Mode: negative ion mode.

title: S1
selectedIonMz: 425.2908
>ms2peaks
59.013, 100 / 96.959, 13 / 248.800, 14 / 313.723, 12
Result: C24H41O6-; most likely C24H42O6 as [M-H]-. No structure assigned. Collision energy 27.5.

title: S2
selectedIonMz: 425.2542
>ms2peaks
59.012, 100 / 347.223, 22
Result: The ion is C23H37O7-. Collision energy 27.5.

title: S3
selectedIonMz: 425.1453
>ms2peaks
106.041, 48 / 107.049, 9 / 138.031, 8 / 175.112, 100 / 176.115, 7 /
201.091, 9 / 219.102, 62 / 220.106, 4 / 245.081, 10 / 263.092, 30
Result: C20H25O10-; most likely C20H26O10 as [M-H]-. No structure assigned. Collision energy 27.5.

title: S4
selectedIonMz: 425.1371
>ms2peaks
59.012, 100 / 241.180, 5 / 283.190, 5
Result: Best ion formula, uncertain: C21H26ClO7-. Collision energy 27.5.

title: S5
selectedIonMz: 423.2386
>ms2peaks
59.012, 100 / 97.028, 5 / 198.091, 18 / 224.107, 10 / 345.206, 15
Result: The ion is C23H35O7-. Collision energy 27.5.

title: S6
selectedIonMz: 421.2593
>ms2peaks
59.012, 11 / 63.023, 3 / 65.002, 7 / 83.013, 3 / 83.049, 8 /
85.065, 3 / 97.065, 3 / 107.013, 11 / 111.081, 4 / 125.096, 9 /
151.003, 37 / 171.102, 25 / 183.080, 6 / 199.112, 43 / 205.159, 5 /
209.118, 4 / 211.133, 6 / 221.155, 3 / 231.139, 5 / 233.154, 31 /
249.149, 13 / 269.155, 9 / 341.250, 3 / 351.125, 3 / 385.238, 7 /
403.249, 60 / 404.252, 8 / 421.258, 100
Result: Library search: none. No formula scored well. Neutral losses: H2O to 403.249, 2 H2O to 385.238. Collision energy 27.5.

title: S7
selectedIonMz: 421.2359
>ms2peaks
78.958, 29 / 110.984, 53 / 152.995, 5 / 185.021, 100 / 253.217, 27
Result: Best ion formula, uncertain: C20H38O7P-. This spectrum alone may not be enough to confirm it. Collision energy 27.5.

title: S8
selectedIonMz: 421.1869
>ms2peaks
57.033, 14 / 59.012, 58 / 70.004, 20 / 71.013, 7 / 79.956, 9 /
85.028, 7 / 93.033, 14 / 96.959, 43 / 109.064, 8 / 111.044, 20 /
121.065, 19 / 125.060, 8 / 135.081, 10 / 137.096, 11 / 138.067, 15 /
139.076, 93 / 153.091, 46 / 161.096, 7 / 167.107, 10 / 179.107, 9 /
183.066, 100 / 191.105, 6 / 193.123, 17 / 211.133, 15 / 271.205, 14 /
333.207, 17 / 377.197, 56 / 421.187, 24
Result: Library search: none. No formula scored well. Neutral losses: CO2 to 377.197. Fragments with one fitting formula: 138.067 C6H8N3O-. Collision energy 27.5.

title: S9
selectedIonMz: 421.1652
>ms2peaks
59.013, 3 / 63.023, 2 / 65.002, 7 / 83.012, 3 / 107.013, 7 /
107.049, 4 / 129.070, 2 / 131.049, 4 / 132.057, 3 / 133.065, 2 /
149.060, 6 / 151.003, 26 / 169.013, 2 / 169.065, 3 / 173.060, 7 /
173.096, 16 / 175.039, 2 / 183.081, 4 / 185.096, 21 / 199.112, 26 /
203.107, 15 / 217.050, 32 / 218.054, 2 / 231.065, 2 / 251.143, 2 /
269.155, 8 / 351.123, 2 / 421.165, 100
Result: The ion is C25H25O6-. Collision energy 27.5.

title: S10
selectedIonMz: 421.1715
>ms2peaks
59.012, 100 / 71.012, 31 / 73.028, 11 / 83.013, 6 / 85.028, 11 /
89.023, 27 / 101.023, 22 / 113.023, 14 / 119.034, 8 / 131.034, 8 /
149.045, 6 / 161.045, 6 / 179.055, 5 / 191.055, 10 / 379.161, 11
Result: Best ion formula, uncertain: C18H29O11-. This spectrum alone may not be enough to confirm it. Collision energy 27.5.

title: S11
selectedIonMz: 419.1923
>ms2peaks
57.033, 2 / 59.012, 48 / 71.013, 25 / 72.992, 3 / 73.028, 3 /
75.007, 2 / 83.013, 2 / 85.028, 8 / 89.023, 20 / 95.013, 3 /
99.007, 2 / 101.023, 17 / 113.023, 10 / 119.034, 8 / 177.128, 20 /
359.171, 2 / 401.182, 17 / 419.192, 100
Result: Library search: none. Formula candidates: C21H28FN4O2S-, score 0.77. Top candidate: [M-H]- of C21H29FN4O2S. If C21H28FN4O2S-: peaks explained: 401.182 C21H26FN4OS-, 359.171 C19H24FN4S-, 119.034 C5H8FS-. Neutral losses: H2O to 401.182. Collision energy 27.5.

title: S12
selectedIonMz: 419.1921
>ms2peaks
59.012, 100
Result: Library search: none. Formula candidates: C21H28FN4O2S-, score 0.72. Top candidate: [M-H]- of C21H29FN4O2S. Collision energy 27.5.

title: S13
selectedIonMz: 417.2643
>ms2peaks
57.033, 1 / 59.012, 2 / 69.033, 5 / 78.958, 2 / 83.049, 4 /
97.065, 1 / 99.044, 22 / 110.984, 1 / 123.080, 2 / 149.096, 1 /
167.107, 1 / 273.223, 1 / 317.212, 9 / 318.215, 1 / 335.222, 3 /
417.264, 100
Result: Best ion formula, uncertain: C25H37O5-. Collision energy 27.5.

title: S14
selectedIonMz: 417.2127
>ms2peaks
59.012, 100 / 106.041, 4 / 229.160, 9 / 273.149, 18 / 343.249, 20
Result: Best ion formula, uncertain: C20H33O9-. This spectrum alone may not be enough to confirm it. Collision energy 27.5.

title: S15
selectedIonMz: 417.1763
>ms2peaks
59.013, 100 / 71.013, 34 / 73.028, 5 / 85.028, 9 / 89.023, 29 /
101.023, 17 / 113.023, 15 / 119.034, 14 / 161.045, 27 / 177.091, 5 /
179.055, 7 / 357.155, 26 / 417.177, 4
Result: Best ion formula, uncertain: C19H29O10-. This spectrum alone may not be enough to confirm it. Collision energy 27.5.

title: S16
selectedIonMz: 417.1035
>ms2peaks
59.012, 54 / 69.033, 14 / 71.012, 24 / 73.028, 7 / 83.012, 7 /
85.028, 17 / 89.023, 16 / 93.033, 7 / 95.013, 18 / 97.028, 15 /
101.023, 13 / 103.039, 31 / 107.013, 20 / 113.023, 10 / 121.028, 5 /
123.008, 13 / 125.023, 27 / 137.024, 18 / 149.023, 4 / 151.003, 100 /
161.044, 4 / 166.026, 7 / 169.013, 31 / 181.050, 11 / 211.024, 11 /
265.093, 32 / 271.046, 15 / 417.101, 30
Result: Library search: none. No formula scored well. Neutral losses: C6H10O4 to 271.046. Fragments with one fitting formula: 166.026 C6H4N3O3-. Collision energy 27.5.

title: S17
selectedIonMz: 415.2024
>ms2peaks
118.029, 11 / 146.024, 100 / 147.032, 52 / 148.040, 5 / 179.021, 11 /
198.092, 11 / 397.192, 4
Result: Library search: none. Formula candidates: C18H31N4O5S-, score 0.16. Collision energy 27.5.

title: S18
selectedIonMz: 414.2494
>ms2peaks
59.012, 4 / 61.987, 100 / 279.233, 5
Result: Best ion formula, uncertain: C21H36NO7-. Collision energy 27.5.

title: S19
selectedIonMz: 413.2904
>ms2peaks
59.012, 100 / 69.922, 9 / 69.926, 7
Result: C23H41O6-; most likely C23H42O6 as [M-H]-. No structure assigned. Collision energy 27.5.

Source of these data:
Organism listed for the study: Citrus trifoliata
Acquired on: Q Exactive
Project: Reference metabolome of Citrus trifoliata, several tissues, redundant spectra removed
